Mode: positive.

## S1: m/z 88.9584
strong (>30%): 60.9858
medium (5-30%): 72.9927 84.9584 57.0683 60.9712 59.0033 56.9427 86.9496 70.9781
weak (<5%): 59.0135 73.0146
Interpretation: Reads as inorganic or metal-containing ion. Retention time: 8.7 min.

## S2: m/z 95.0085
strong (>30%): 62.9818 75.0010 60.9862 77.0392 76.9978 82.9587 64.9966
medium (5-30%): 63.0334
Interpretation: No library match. No formula scored well. Neutral losses: H2O to 76.9978, HF to 75.0010, CH2O to 64.9966, CH4O to 62.9818. Retention time: 8.5 min.

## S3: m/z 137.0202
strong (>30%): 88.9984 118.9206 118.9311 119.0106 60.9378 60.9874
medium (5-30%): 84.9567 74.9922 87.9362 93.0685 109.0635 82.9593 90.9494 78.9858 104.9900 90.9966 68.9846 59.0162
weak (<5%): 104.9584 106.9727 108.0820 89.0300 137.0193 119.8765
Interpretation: Reads as inorganic or metal-containing ion. Retention time: 8.6 min.

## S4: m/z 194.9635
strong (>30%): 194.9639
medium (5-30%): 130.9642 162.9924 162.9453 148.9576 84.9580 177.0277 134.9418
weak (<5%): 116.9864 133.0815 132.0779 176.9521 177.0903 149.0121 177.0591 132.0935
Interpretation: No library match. No formula scored well. Neutral losses: CH2O2 to 148.9576, C2H4O2 to 134.9418. Retention time: 9.2 min.

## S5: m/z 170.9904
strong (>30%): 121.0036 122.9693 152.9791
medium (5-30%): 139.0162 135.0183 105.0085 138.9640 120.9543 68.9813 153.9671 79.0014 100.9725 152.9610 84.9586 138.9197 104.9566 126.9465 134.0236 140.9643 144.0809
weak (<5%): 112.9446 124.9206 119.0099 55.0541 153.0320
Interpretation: Reads as inorganic or metal-containing ion. Retention time: 9.2 min.

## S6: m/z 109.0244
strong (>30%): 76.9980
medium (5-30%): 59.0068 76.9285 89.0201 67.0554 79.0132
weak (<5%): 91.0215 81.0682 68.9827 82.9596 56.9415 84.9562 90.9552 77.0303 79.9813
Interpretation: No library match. No formula scored well. Neutral losses: CH4O to 76.9980. Retention time: 9.0 min.

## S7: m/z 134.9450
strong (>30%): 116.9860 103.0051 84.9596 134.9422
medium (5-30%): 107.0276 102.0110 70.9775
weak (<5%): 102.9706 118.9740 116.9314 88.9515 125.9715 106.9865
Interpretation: Reads as inorganic or metal-containing ion. Retention time: 9.1 min.

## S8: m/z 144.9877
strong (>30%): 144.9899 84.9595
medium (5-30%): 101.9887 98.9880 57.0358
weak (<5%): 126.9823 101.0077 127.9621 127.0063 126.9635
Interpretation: Reads as inorganic or metal-containing ion. Retention time: 8.6 min.

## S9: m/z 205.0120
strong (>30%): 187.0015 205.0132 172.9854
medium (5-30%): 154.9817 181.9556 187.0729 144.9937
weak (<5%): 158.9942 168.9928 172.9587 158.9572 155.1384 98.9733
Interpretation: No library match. Candidate ion formulas, none certain: C3H10O8P+ 0.83. The first would be C3H9O8P as [M+H]+. If C3H10O8P+: fragments: 187.0015 C3H8O7P+, 172.9854 C2H6O7P+. Neutral losses: H2O to 187.0015, CH4O to 172.9854. Retention time: 9.1 min.

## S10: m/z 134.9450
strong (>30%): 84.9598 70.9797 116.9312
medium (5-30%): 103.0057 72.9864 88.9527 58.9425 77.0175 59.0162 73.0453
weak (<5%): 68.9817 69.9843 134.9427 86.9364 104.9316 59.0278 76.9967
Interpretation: Reads as inorganic or metal-containing ion. Retention time: 8.7 min.

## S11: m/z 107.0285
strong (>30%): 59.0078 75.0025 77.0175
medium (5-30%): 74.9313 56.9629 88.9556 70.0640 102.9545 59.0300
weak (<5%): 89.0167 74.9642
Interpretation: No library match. No formula scored well. Neutral losses: CH2O to 77.0175, CH4O to 75.0025. Retention time: 9.2 min.

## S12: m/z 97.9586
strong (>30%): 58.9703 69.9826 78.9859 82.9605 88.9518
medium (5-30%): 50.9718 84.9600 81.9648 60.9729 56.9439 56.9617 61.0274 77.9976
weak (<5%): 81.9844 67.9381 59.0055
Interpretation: Reads as inorganic or metal-containing ion. Retention time: 9.2 min.

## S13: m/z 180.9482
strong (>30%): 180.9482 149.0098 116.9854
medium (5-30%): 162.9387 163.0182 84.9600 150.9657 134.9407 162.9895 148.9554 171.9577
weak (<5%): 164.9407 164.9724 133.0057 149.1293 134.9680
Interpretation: Reads as inorganic or metal-containing ion. Retention time: 8.8 min.

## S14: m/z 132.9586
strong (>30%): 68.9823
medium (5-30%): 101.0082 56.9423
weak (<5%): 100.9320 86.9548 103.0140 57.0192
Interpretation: Reads as inorganic or metal-containing ion. Retention time: 9.3 min.

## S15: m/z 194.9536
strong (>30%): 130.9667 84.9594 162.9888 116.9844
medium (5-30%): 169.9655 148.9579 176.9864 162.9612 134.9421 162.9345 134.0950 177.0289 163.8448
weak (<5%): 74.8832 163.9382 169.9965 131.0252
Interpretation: Reads as inorganic or metal-containing ion. Retention time: 8.8 min.

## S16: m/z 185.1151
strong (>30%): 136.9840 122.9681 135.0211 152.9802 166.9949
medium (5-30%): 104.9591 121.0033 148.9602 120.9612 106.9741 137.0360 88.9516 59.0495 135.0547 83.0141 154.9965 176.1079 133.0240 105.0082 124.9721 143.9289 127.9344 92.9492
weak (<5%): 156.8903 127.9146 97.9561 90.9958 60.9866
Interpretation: The ion is C8H18NaO3+. This ion alone may not settle the call. Some main peaks are unassigned, so the spectrum may be mixed. Retention time: 9.1 min.

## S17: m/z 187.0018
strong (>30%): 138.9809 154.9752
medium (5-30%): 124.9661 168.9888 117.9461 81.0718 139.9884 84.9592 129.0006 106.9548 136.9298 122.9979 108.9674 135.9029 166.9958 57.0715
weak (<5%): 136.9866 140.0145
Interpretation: Reads as inorganic or metal-containing ion. Retention time: 8.8 min.

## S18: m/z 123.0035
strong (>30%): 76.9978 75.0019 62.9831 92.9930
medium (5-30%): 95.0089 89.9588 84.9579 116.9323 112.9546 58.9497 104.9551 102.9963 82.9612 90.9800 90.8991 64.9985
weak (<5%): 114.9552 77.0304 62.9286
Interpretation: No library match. No formula scored well. Neutral losses: CO to 95.0089, CH2O to 92.9930, CH2O2 to 76.9978, C2H4O2 to 62.9831. Retention time: 8.9 min.

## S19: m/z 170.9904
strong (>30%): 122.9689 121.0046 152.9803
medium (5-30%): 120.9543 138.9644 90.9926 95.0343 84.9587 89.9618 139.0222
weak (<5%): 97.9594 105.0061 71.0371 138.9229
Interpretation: Reads as inorganic or metal-containing ion. A better scan would help confirm this. Retention time: 8.7 min.

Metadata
Mass spectrometer: 6545 Q-TOF LC/MS
This injection: run type: blank
Project: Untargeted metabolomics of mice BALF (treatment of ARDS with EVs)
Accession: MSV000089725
